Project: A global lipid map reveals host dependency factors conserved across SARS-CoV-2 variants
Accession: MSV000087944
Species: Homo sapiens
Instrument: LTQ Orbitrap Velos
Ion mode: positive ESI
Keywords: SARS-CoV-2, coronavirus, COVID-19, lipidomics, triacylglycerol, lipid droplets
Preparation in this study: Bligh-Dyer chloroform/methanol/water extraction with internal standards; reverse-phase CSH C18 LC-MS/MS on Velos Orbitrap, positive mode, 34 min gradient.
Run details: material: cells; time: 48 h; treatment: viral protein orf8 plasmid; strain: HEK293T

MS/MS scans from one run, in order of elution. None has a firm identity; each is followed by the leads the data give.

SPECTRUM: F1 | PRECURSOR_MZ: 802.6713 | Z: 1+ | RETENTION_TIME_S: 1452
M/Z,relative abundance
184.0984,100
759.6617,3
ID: C46H93NO7P+; most likely C46H92NO7P as [M+H]+. No structure assigned. A better scan would help confirm this.
Assigned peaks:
- 184.0984 C9H14NO3+

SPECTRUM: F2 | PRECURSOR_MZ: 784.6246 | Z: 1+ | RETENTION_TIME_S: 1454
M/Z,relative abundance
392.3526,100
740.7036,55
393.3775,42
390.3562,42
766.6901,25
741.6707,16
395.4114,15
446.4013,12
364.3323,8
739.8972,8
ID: Tentative composition C45H87NO7P+.

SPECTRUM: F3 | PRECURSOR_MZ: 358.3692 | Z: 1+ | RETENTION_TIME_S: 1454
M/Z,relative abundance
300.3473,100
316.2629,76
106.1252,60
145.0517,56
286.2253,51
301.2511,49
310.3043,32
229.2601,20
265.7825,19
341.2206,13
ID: Tentative composition C22H48NO2+.

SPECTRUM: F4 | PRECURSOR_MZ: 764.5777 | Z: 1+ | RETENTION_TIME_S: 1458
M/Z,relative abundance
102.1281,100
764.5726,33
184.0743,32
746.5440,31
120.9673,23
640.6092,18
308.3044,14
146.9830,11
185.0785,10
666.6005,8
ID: Fragments with one fitting formula: 102.1281 C6H16N+. Formula: undetermined. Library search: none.

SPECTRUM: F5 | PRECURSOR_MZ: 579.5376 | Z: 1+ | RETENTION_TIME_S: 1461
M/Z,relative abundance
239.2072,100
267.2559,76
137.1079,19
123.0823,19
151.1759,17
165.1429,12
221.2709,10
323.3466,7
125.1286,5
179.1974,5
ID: Composition C37H71O4+; not identified further. A better scan would help confirm this. Some main peaks are unassigned, so the spectrum may be mixed.

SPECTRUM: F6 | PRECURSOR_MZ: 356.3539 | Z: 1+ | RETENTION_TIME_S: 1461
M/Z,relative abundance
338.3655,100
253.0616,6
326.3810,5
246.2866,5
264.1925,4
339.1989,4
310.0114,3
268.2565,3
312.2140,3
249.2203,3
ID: Composition C22H46NO2+; not identified further. Some main peaks are unassigned, so the spectrum may be mixed.

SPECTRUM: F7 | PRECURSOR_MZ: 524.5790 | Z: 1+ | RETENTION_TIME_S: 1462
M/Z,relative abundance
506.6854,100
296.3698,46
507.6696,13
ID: Tentative composition C35H74NO+. A better scan would help confirm this.

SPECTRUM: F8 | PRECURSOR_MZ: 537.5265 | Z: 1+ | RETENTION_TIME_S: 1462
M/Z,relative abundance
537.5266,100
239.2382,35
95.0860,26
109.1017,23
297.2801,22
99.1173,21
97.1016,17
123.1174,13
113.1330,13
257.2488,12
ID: Candidate ion formulas, none certain: C35H69O3+ (91% of fragment height). The first would be C35H68O3 as [M+H]+. Assuming C35H69O3+: assigned ions: 297.2801 C19H37O2+, 257.2488 C16H33O2+, 239.2382 C16H31O+, 123.1174 C9H15+, 113.1330 C8H17+, 109.1017 C8H13+, 99.1173 C7H15+, 97.1016 C7H13+, 95.0860 C7H11+. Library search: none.

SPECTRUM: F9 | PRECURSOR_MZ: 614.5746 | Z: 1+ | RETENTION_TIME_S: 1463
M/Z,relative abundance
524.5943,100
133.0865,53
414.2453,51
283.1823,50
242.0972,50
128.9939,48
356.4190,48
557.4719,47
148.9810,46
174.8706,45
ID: Tentative composition C37H76NO5+. A better scan would help confirm this.

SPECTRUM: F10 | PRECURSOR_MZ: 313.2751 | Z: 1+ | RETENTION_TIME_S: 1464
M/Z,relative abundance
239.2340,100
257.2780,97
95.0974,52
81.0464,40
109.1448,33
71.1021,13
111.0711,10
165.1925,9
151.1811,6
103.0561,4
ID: Tentative composition C19H37O3+. A better scan would help confirm this. Some main peaks are unassigned, so the spectrum may be mixed.

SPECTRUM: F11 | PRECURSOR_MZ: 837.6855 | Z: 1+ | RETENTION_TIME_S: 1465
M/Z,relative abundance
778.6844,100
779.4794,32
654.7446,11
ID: Tentative composition C47H95N2NaO6P+.
Assigned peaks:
- 778.6844 C46H94NNaO4P+ loss of CHNO2

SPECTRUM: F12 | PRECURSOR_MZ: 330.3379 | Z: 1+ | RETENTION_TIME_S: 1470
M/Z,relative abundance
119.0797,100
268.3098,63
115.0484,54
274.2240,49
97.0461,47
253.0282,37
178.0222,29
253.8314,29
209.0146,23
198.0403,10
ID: Tentative composition C20H44NO2+. Some main peaks are unassigned, so the spectrum may be mixed.

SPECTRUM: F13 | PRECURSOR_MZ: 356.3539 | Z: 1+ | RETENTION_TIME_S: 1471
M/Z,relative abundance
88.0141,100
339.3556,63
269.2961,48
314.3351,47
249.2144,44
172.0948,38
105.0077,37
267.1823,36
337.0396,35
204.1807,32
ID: Composition C22H46NO2+; not identified further.

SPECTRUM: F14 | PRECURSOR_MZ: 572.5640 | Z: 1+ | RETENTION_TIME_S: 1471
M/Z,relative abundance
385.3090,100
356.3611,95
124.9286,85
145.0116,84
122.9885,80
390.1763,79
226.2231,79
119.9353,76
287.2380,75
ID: Tentative composition C35H74NO4+. A better scan would help confirm this.

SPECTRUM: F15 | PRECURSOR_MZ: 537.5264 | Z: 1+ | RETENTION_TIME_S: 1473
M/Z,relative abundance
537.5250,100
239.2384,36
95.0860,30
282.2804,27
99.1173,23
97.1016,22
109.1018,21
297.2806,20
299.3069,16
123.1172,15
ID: Fragments with one fitting formula: 123.1172 C9H15+, 109.1018 C8H13+, 99.1173 C7H15+, 97.1016 C7H13+, 95.0860 C7H11+. Formula: undetermined. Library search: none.
